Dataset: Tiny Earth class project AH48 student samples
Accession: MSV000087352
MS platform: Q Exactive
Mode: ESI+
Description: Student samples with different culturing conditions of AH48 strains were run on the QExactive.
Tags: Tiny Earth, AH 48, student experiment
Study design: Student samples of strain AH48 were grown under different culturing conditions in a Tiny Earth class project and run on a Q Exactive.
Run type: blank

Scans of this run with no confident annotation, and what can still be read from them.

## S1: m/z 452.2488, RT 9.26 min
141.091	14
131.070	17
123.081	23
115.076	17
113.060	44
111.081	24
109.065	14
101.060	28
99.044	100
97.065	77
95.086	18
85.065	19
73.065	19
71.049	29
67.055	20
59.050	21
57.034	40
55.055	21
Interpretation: Candidate ion formulas, none certain: C20H38NO10+ (score 0.35, explains 100%). Low-mass fragments fit 95.086 C7H11+, 67.055 C5H7+, 59.050 C3H7O+, 57.034 C3H5O+, 55.055 C4H7+.

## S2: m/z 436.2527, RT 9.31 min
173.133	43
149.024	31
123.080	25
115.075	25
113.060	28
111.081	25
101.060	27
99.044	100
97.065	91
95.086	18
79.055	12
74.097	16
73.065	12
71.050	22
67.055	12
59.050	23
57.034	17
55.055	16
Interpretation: Candidate ion formulas, none certain: C24H38NO4S+ (score 0.53, explains 100%); C20H38NO9+ (score 0.12, explains 100%). Top candidate: [M+H]+ of C24H37NO4S. If C24H38NO4S+: assigned ions: 173.133 C13H17+, 149.024 C8H5O3+, 123.080 C8H11O+, 115.075 C6H11O2+, 113.060 C6H9O2+, 111.081 C7H11O+, 101.060 C5H9O2+, 99.044 C5H7O2+, 97.065 C6H9O+, 95.086 C7H11+, 79.055 C6H7+, 74.097 C4H12N+, 73.065 C4H9O+, 71.050 C4H7O+, 67.055 C5H7+, 59.050 C3H7O+, 57.034 C3H5O+, 55.055 C4H7+.

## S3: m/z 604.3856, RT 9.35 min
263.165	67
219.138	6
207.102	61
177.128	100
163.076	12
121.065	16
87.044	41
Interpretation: [M+NH4]+ of C34H50O8; best candidate, uncertain: Cc1cc(CCC(=O)OCCOCCOCCOC(=O)CCc2cc(C)c(O)c(C(C)(C)C)c2)cc(C(C)(C)C)c1O. Class: Benzene and substituted derivatives. Confidence 0.58.
Possible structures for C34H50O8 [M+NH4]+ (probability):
- Cc1cc(CCC(=O)OCCOCCOCCOC(=O)CCc2cc(C)c(O)c(C(C)(C)C)c2)cc(C(C)(C)C)c1O (0.58)
- none of these (0.42)
Annotated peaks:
- m/z 87.044 C4H7O2+
- m/z 121.065 C8H9O+
- m/z 163.076 C10H11O2+
- m/z 177.128 C12H17O+
- m/z 207.102 C12H15O3+
- m/z 219.138 C14H19O2+
- m/z 263.165 C16H23O3+

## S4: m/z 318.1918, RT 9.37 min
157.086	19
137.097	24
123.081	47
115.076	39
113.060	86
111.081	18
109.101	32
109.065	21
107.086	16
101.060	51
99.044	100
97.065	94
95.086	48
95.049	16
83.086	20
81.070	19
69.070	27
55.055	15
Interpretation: Likely formula C15H24O6 ([M+NH4]+, ion C15H28NO6+). Confidence 0.88.
Annotated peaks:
- m/z 55.055 C4H7+
- m/z 69.070 C5H9+
- m/z 81.070 C6H9+
- m/z 83.086 C6H11+
- m/z 95.049 C6H7O+
- m/z 95.086 C7H11+
- m/z 97.065 C6H9O+
- m/z 99.044 C5H7O2+
- m/z 101.060 C5H9O2+
- m/z 107.086 C8H11+
- m/z 109.065 C7H9O+
- m/z 109.101 C8H13+
- m/z 111.081 C7H11O+
- m/z 113.060 C6H9O2+
- m/z 115.076 C6H11O2+
- m/z 123.081 C8H11O+ loss of C7H17NO5
- m/z 137.097 C9H13O+ loss of C6H15NO5
- m/z 157.086 C8H13O3+ loss of C7H15NO3

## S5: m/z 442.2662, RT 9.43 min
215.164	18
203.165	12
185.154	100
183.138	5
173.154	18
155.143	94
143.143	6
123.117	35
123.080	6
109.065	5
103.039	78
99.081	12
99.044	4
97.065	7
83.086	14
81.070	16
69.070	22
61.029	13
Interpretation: Likely formula C19H36O10 ([M+NH4]+, ion C19H40NO10+). Confidence 0.84.
Annotated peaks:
- m/z 61.029 C2H5O2+
- m/z 69.070 C5H9+
- m/z 81.070 C6H9+
- m/z 83.086 C6H11+
- m/z 97.065 C6H9O+
- m/z 99.044 C5H7O2+
- m/z 99.081 C6H11O+
- m/z 103.039 C4H7O3+
- m/z 109.065 C7H9O+
- m/z 123.080 C8H11O+
- m/z 123.117 C9H15+
- m/z 143.143 C9H19O+
- m/z 155.143 C10H19O+
- m/z 173.154 C10H21O2+
- m/z 183.138 C11H19O2+
- m/z 185.154 C11H21O2+
- m/z 203.165 C11H23O3+
- m/z 215.164 C12H23O3+

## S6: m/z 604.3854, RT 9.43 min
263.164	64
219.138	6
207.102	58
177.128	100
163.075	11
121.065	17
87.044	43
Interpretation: [M+NH4]+ of C34H50O8; best candidate, uncertain: Cc1cc(CCC(=O)OCCOCCOCCOC(=O)CCc2cc(C)c(O)c(C(C)(C)C)c2)cc(C(C)(C)C)c1O. Class: Benzene and substituted derivatives. Confidence 0.58.
Possible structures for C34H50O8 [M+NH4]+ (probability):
- Cc1cc(CCC(=O)OCCOCCOCCOC(=O)CCc2cc(C)c(O)c(C(C)(C)C)c2)cc(C(C)(C)C)c1O (0.58)
- none of these (0.42)
Annotated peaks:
- m/z 87.044 C4H7O2+
- m/z 121.065 C8H9O+
- m/z 163.075 C10H11O2+
- m/z 177.128 C12H17O+
- m/z 207.102 C12H15O3+
- m/z 219.138 C14H19O2+
- m/z 263.164 C16H23O3+

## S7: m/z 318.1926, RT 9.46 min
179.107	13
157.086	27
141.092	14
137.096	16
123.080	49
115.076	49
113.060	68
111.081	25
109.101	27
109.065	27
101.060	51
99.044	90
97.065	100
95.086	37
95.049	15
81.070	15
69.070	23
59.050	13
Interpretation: Likely formula C15H24O6 ([M+NH4]+, ion C15H28NO6+). Confidence 0.89.
Annotated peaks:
- m/z 59.050 C3H7O+
- m/z 69.070 C5H9+
- m/z 81.070 C6H9+
- m/z 95.049 C6H7O+
- m/z 95.086 C7H11+
- m/z 97.065 C6H9O+
- m/z 99.044 C5H7O2+
- m/z 101.060 C5H9O2+
- m/z 109.065 C7H9O+
- m/z 109.101 C8H13+
- m/z 111.081 C7H11O+
- m/z 113.060 C6H9O2+
- m/z 115.076 C6H11O2+
- m/z 123.080 C8H11O+ loss of C7H17NO5
- m/z 137.096 C9H13O+ loss of C6H15NO5
- m/z 141.092 C8H13O2+ loss of C7H15NO4
- m/z 157.086 C8H13O3+ loss of C7H15NO3

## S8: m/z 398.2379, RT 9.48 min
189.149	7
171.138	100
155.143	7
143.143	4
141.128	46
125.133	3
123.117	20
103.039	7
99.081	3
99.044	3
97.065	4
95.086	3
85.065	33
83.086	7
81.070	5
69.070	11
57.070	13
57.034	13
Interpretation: Tentative composition C17H36NO9+. Confidence 0.60.
Annotated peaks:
- m/z 57.034 C3H5O+
- m/z 57.070 C4H9+
- m/z 69.070 C5H9+
- m/z 81.070 C6H9+
- m/z 83.086 C6H11+
- m/z 85.065 C5H9O+
- m/z 97.065 C6H9O+
- m/z 103.039 C4H7O3+
- m/z 123.117 C9H15+
- m/z 141.128 C9H17O+
- m/z 155.143 C10H19O+
- m/z 171.138 C10H19O2+
- m/z 189.149 C10H21O3+

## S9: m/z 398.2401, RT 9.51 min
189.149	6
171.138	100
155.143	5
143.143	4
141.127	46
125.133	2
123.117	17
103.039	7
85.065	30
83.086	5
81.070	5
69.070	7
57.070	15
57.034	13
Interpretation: Tentative composition C17H36NO9+. Confidence 0.60.
Annotated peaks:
- m/z 57.034 C3H5O+
- m/z 57.070 C4H9+
- m/z 69.070 C5H9+
- m/z 81.070 C6H9+
- m/z 83.086 C6H11+
- m/z 85.065 C5H9O+
- m/z 103.039 C4H7O3+
- m/z 123.117 C9H15+
- m/z 141.127 C9H17O+
- m/z 155.143 C10H19O+
- m/z 171.138 C10H19O2+
- m/z 189.149 C10H21O3+

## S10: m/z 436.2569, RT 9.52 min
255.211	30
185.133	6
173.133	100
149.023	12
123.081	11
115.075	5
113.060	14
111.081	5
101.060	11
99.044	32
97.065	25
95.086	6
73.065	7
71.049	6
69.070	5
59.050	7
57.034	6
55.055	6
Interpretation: Tentative composition C20H38NO9+. This spectrum alone may not be enough to confirm it. Confidence 0.52.
Annotated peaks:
- m/z 55.055 C4H7+
- m/z 57.034 C3H5O+
- m/z 59.050 C3H7O+
- m/z 69.070 C5H9+
- m/z 71.049 C4H7O+
- m/z 73.065 C4H9O+
- m/z 95.086 C7H11+
- m/z 97.065 C6H9O+
- m/z 99.044 C5H7O2+
- m/z 101.060 C5H9O2+
- m/z 111.081 C7H11O+
- m/z 113.060 C6H9O2+
- m/z 115.075 C6H11O2+
- m/z 123.081 C8H11O+
- m/z 149.023 C8H5O3+
- m/z 173.133 C13H17+
- m/z 185.133 C14H17+
- m/z 255.211 C19H27+ loss of CH11NO9

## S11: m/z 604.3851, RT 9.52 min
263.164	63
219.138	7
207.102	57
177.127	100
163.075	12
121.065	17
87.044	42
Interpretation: [M+NH4]+ of C34H50O8; best candidate, uncertain: Cc1cc(CCC(=O)OCCOCCOCCOC(=O)CCc2cc(C)c(O)c(C(C)(C)C)c2)cc(C(C)(C)C)c1O. Class: Benzene and substituted derivatives. Confidence 0.58.
Possible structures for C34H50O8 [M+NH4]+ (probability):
- Cc1cc(CCC(=O)OCCOCCOCCOC(=O)CCc2cc(C)c(O)c(C(C)(C)C)c2)cc(C(C)(C)C)c1O (0.58)
- none of these (0.42)
Annotated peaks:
- m/z 87.044 C4H7O2+
- m/z 121.065 C8H9O+
- m/z 163.075 C10H11O2+
- m/z 177.127 C12H17O+
- m/z 207.102 C12H15O3+
- m/z 219.138 C14H19O2+
- m/z 263.164 C16H23O3+

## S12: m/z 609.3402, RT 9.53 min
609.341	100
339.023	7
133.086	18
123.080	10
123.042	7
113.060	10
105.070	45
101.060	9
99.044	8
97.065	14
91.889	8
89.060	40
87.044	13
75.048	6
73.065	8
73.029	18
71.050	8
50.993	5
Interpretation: [M+Na]+ of C34H50O8, probably Cc1cc(CCC(=O)OCCOCCOCCOC(=O)CCc2cc(C)c(O)c(C(C)(C)C)c2)cc(C(C)(C)C)c1O. Class: Benzene and substituted derivatives. Another ion of the same compound would help confirm this. Confidence 0.79.
Annotated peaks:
- m/z 71.050 C4H7O+
- m/z 73.029 C3H5O2+
- m/z 73.065 C4H9O+
- m/z 87.044 C4H7O2+
- m/z 97.065 C6H9O+
- m/z 99.044 C5H7O2+
- m/z 101.060 C5H9O2+
- m/z 105.070 C8H9+
- m/z 113.060 C6H9O2+
- m/z 123.042 C5H8NaO2+
- m/z 123.080 C8H11O+
- m/z 609.341 C34H50NaO8+ precursor

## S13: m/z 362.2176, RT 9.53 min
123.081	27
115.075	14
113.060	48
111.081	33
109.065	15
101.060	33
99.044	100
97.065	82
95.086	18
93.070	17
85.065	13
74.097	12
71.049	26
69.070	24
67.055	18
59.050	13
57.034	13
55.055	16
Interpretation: Tentative composition C17H32NO7+. Confidence 0.63.
Annotated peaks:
- m/z 55.055 C4H7+
- m/z 57.034 C3H5O+
- m/z 59.050 C3H7O+
- m/z 67.055 C5H7+
- m/z 69.070 C5H9+
- m/z 71.049 C4H7O+
- m/z 74.097 C4H12N+
- m/z 85.065 C5H9O+
- m/z 93.070 C7H9+
- m/z 95.086 C7H11+
- m/z 97.065 C6H9O+
- m/z 99.044 C5H7O2+
- m/z 101.060 C5H9O2+
- m/z 109.065 C7H9O+
- m/z 111.081 C7H11O+
- m/z 113.060 C6H9O2+
- m/z 115.075 C6H11O2+
- m/z 123.081 C8H11O+

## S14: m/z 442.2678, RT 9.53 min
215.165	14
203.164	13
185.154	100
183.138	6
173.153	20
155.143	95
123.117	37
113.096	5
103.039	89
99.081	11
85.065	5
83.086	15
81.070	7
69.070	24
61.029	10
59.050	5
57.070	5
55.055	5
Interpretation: Likely formula C19H36O10 ([M+NH4]+, ion C19H40NO10+). Confidence 0.84.
Annotated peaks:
- m/z 55.055 C4H7+
- m/z 57.070 C4H9+
- m/z 59.050 C3H7O+
- m/z 61.029 C2H5O2+
- m/z 69.070 C5H9+
- m/z 81.070 C6H9+
- m/z 83.086 C6H11+
- m/z 85.065 C5H9O+
- m/z 99.081 C6H11O+
- m/z 103.039 C4H7O3+
- m/z 113.096 C7H13O+
- m/z 123.117 C9H15+
- m/z 155.143 C10H19O+
- m/z 173.153 C10H21O2+
- m/z 183.138 C11H19O2+
- m/z 185.154 C11H21O2+
- m/z 203.164 C11H23O3+
- m/z 215.165 C12H23O3+

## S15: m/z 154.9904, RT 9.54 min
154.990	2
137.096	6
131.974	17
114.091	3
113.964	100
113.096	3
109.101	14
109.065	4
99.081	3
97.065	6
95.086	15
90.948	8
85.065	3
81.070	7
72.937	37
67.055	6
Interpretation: Reads as iron adduct ion (FeC4H7N2O+). Confidence 0.96.
